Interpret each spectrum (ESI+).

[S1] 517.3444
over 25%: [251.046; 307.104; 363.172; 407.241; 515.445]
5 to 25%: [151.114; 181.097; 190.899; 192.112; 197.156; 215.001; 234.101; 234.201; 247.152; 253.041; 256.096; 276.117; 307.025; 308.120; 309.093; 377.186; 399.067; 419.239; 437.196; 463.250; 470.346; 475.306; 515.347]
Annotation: Composition C31H50O4P+; not identified further. A better scan would help confirm this. Much of the strong signal is not assigned to this ion. Retention 536 s.

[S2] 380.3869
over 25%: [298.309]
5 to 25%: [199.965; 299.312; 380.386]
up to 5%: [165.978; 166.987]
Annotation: Likely formula C25H49NO ([M+H]+, ion C25H50NO+). Confidence 0.72. Retention 539 s.

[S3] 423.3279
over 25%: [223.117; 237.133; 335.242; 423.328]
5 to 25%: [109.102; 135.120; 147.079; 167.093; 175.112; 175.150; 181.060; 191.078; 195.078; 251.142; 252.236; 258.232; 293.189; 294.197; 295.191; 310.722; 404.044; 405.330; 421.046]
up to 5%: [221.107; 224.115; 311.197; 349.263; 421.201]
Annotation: Ranked ion formulas (unconfirmed): C22H47O7+ (score 0.08, explains 48%). Small ions: 109.102 C8H13+. Retention 549 s.

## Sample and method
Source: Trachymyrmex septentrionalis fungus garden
MS platform: maXis
Method: C18 UHPLC, maXis Q-TOF ESI
Extract: DCM:MeOH 2:1
Material: fungus garden
Study: 20180213 NSF FGA metadata MassIVE
